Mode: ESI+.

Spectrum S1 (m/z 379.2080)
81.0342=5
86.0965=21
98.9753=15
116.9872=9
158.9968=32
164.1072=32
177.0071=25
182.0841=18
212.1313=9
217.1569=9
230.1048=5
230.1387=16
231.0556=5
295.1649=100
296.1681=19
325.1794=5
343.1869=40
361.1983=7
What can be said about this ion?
Losses from the precursor: 2 H2O to 343.1869. Low-mass fragments fit 86.0965 C5H12N+, 81.0342 C5H5O+. RT 87 s.

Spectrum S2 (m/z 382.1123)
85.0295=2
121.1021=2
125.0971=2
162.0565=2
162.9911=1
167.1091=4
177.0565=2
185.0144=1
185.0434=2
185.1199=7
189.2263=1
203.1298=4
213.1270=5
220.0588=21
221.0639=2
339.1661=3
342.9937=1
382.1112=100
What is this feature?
Losses from the precursor: C6H10O5 to 220.0588. Low-mass fragments fit 125.0971 C8H13O+, 121.1021 C9H13+, 85.0295 C4H5O2+. RT 89 s.

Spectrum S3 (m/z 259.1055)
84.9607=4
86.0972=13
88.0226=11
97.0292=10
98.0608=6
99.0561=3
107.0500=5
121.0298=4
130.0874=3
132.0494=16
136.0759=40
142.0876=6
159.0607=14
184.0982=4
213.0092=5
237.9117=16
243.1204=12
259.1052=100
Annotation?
Composition C12H16N2NaO3+; not identified further. This ion alone may not settle the call. RT 89 s.

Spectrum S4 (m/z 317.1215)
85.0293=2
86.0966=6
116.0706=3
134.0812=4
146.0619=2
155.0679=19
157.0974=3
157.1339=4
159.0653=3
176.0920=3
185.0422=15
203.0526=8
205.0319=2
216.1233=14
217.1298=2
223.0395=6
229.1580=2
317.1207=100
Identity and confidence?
Losses from the precursor: C6H10O5 to 155.0679. Low-mass fragments fit 134.0812 C5H12NO3+, 116.0706 C5H10NO2+, 86.0966 C5H12N+, 85.0293 C4H5O2+. RT 89 s.

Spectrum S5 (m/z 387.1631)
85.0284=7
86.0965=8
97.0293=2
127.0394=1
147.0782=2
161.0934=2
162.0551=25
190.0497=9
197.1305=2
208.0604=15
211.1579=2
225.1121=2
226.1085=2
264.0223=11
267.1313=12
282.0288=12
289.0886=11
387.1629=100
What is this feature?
Low-mass fragments fit 127.0394 C6H7O3+, 97.0293 C5H5O2+, 86.0965 C5H12N+, 85.0284 C4H5O2+. RT 90 s.

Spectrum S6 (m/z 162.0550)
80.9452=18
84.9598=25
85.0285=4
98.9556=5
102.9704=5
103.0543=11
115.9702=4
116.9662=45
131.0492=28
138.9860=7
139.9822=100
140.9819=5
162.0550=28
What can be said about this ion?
Tentative composition C9H8NO2+. Possibly formed in the source. Some main peaks are unassigned, so the spectrum may be mixed. RT 90 s.

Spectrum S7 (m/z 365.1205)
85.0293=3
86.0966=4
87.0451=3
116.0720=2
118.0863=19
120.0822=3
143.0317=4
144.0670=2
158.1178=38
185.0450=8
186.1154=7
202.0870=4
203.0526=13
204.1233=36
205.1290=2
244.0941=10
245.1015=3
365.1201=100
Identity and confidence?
Low-mass fragments fit 118.0863 C5H12NO2+, 87.0451 C4H7O2+, 86.0966 C5H12N+, 85.0293 C4H5O2+. RT 91 s.

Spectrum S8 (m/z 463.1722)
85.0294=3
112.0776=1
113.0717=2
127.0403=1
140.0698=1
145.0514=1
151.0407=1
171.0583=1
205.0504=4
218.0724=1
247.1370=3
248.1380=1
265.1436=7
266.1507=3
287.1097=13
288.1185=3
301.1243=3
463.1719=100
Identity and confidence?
Low-mass fragments fit 113.0717 C5H9N2O+, 85.0294 C4H5O2+. RT 92 s.

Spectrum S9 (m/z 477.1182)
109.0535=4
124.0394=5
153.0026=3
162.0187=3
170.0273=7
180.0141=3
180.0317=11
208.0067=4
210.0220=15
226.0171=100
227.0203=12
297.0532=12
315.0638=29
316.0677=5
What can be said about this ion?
C18H25N2O11S+; most likely C18H24N2O11S as [M+H]+. No structure assigned. RT 94 s.
Peak assignments: m/z 315.0638 C12H15N2O6S+; m/z 297.0532 C12H13N2O5S+; m/z 226.0171 C9H8NO4S+; m/z 210.0220 C9H8NO3S+; m/z 208.0067 C9H6NO3S+; m/z 170.0273 C7H8NO2S+; m/z 124.0394 C6H6NO2+

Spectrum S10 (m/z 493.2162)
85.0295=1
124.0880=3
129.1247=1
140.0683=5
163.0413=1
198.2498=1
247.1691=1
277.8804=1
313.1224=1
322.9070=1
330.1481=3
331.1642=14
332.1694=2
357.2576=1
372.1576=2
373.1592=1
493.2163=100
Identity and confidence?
Losses from the precursor: C6H10O5 to 331.1642. Low-mass fragments fit 85.0295 C4H5O2+. RT 94 s.

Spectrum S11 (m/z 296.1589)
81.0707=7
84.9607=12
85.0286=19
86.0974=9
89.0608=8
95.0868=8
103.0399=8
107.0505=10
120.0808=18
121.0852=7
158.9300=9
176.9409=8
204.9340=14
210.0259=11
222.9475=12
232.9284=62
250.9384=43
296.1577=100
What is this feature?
Tentative composition C12H23N3NaO4+. This ion alone may not settle the call. Some main peaks are unassigned, so the spectrum may be mixed. RT 96 s.

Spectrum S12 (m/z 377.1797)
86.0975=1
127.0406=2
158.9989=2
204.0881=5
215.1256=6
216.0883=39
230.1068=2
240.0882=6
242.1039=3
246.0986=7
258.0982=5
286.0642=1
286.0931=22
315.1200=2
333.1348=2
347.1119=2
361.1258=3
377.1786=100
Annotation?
Tentative composition C15H30NaO9+. A better scan would help confirm this. RT 96 s.

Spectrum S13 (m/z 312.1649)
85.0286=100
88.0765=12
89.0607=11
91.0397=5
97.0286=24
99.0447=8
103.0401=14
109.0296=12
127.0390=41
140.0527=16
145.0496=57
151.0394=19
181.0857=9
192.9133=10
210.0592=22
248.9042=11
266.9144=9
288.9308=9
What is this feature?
C12H26NO8+; most likely C12H22O8 as [M+NH4]+. No structure assigned. This ion alone may not settle the call. RT 97 s.
Peak assignments: m/z 181.0857 C10H13O3+; m/z 151.0394 C8H7O3+; m/z 145.0496 C6H9O4+; m/z 127.0390 C6H7O3+; m/z 99.0447 C5H7O2+; m/z 97.0286 C5H5O2+; m/z 91.0397 C3H7O3+; m/z 89.0607 C4H9O2+; m/z 85.0286 C4H5O2+

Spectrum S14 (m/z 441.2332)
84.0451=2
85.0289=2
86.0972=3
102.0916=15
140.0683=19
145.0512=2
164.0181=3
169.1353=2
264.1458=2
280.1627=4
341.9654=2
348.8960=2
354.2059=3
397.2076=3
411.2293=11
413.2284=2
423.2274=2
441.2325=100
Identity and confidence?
Low-mass fragments fit 86.0972 C5H12N+, 85.0289 C4H5O2+, 84.0451 C4H6NO+. RT 97 s.

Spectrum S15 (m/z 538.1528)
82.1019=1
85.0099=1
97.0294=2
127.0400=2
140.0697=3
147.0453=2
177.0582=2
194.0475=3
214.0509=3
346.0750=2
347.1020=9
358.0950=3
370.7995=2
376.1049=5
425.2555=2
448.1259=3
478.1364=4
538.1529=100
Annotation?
Tentative composition C22H29NNaO13+. A better scan would help confirm this. RT 98 s.
Peak assignments: m/z 538.1529 precursor; m/z 478.1364 C22H24NO11+ loss of H5NaO2; m/z 448.1259 C21H22NO10+ loss of CH7NaO3; m/z 376.1049 C18H18NO8+; m/z 358.0950 C9H21NNaO12+; m/z 347.1020 C17H17NO7+•; m/z 214.0509 C12H8NO3+; m/z 177.0582 C13H7N+•; m/z 140.0697 C7H10NO2+; m/z 127.0400 C6H7O3+; m/z 97.0294 C5H5O2+

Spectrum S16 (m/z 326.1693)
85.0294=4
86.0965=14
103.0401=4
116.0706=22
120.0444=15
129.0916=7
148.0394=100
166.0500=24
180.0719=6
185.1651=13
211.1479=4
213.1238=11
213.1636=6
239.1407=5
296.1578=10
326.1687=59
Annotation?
Low-mass fragments fit 129.0916 C7H13O2+, 116.0706 C5H10NO2+, 86.0965 C5H12N+. RT 98 s.

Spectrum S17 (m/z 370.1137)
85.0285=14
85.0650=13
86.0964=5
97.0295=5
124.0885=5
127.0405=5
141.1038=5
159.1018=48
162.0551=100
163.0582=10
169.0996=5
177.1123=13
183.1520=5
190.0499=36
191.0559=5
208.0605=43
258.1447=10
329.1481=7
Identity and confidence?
C16H20NO9+; most likely C16H19NO9 as [M+H]+. No structure assigned. A better scan would help confirm this. RT 99 s.
Peak assignments: m/z 208.0605 C10H10NO4+; m/z 190.0499 C10H8NO3+; m/z 162.0551 C9H8NO2+; m/z 159.1018 C8H15O3+; m/z 86.0964 C5H12N+; m/z 85.0650 C5H9O+; m/z 85.0285 C4H5O2+
Ranked candidates for C16H19NO9 [M+H]+: 7-hydroxy-2-oxindole-3-acetic acid beta-glucoside, O=C(O)CC1C(=O)Nc2c(OC3OC(CO)C(O)C(O)C3O)cccc21 0.13; not listed 0.87

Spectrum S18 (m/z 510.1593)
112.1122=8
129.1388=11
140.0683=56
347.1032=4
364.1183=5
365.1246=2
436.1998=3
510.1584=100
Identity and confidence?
C21H29NNaO12+; most likely C21H29NO12 as [M+Na]+. No structure assigned. This ion alone may not settle the call. RT 99 s.
Peak assignments: m/z 510.1584 precursor; m/z 140.0683 C5H11NNaO2+; m/z 112.1122 C7H14N+

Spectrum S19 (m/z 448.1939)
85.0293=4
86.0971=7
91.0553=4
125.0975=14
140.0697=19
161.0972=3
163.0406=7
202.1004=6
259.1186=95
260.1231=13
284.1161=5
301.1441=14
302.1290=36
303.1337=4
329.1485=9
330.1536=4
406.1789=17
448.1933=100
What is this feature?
[M+H]+ of C19H25N7O6; best candidate, uncertain: NC1=NC2NCC(CNc3ccc(C(=O)NC(CCC(=O)O)C(=O)O)cc3)NC2C(=O)N1. A better scan would help confirm this. RT 99 s.
Peak assignments: m/z 448.1933 precursor; m/z 302.1290 C17H14N6+•; m/z 86.0971 C5H12N+; m/z 85.0293 C4H5O2+
Ranked candidates for C19H25N7O6 [M+H]+: NC1=NC2NCC(CNc3ccc(C(=O)NC(CCC(=O)O)C(=O)O)cc3)NC2C(=O)N1 0.54; not listed 0.46

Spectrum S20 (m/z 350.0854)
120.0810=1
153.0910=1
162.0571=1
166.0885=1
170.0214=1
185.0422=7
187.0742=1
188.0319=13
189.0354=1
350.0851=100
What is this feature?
C14H17NNaO8+; most likely C14H17NO8 as [M+Na]+. No structure assigned. A better scan would help confirm this. RT 101 s.
Peak assignments: m/z 350.0851 precursor; m/z 188.0319 C8H7NNaO3+; m/z 187.0742 C10H12NaO2+; m/z 185.0422 C6H10NaO5+; m/z 170.0214 C8H5NNaO2+; m/z 153.0910 C9H13O2+; m/z 120.0810 C8H10N+
Ranked candidates for C14H17NO8 [M+Na]+: HBOA + O-Hex, O=C1Nc2ccccc2OC1OC1OC(CO)C(O)C(O)C1O 0.31; O=C1Oc2ccccc2NC1OC1OC(CO)C(O)C(O)C1O 0.05; not listed 0.64

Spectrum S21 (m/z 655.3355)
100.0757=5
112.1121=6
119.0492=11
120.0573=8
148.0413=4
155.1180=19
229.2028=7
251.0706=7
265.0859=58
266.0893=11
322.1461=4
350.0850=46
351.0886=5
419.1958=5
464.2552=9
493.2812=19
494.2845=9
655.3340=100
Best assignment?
C34H47N4O9+; most likely C34H46N4O9 as [M+H]+. No structure assigned. RT 101 s.
Peak assignments: m/z 655.3340 precursor; m/z 493.2812 C28H37N4O4+; m/z 464.2552 C27H34N3O4+; m/z 419.1958 C25H27N2O4+; m/z 265.0859 C17H13O3+; m/z 251.0706 C16H11O3+; m/z 229.2028 C11H25N4O+; m/z 155.1180 C8H15N2O+; m/z 120.0573 C8H8O+•; m/z 119.0492 C8H7O+; m/z 112.1121 C7H14N+; m/z 100.0757 C5H10NO+

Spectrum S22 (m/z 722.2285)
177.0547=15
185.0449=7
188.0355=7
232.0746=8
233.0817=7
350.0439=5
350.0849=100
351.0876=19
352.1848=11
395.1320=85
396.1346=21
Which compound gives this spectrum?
Tentative composition C31H41NNaO17+. RT 103 s.
Peak assignments: m/z 350.0849 C14H17NNaO8+; m/z 233.0817 C13H13O4+; m/z 188.0355 C10H6NO3+; m/z 185.0449 C8H9O5+; m/z 177.0547 C10H9O3+

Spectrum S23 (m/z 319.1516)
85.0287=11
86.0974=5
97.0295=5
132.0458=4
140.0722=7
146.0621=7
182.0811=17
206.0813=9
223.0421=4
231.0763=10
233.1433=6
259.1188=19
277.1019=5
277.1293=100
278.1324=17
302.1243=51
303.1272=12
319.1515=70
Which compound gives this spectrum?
Tentative composition C14H19N6O3+. RT 103 s.
Peak assignments: m/z 319.1515 precursor; m/z 302.1243 C14H16N5O3+ loss of NH3; m/z 277.1293 C13H17N4O3+ loss of CH2N2; m/z 259.1188 C13H15N4O2+ loss of CH4N2O; m/z 231.0763 C12H11N2O3+ loss of C2H8N4; m/z 206.0813 C11H12NO3+; m/z 182.0811 C9H12NO3+; m/z 97.0295 C5H5O2+; m/z 86.0974 C5H12N+; m/z 85.0287 C4H5O2+

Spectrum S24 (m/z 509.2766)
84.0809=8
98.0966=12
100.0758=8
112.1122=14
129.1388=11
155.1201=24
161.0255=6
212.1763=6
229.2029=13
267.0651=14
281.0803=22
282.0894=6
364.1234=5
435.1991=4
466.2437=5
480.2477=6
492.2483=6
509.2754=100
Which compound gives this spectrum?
C28H37N4O5+; most likely C28H36N4O5 as [M+H]+. No structure assigned. RT 104 s.
Peak assignments: m/z 509.2754 precursor; m/z 492.2483 C28H34N3O5+ loss of NH3; m/z 480.2477 C27H34N3O5+ loss of CH3N; m/z 466.2437 C27H34N2O5+•; m/z 282.0894 C17H14O4+•; m/z 281.0803 C17H13O4+; m/z 229.2029 C11H25N4O+; m/z 212.1763 C11H22N3O+; m/z 129.1388 C7H17N2+; m/z 112.1122 C7H14N+; m/z 100.0758 C5H10NO+; m/z 98.0966 C6H12N+; m/z 84.0809 C5H10N+

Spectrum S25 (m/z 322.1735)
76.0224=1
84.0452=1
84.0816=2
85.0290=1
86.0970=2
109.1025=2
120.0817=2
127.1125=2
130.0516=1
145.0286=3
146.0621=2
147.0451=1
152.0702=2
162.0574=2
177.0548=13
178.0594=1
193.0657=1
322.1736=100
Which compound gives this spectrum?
C14H25N3NaO4+; most likely C14H25N3O4 as [M+Na]+. No structure assigned. This ion alone may not settle the call. RT 105 s.
Peak assignments: m/z 322.1736 precursor; m/z 177.0548 C10H9O3+; m/z 152.0702 C8H10NO2+; m/z 147.0451 C9H7O2+; m/z 145.0286 C9H5O2+; m/z 127.1125 C8H15O+; m/z 120.0817 C8H10N+; m/z 86.0970 C5H12N+; m/z 85.0290 C4H5O2+; m/z 84.0816 C5H10N+; m/z 84.0452 C4H6NO+

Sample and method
Organism or sample type: Zea mays
Mass spectrometer: Q-Exactive
Preparation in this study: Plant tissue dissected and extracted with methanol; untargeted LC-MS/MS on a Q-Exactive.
Material: corn plant tissue
Treatment: untreated control
Extract: methanol
Data set: Corn-Bacillus Interaction V
Accession: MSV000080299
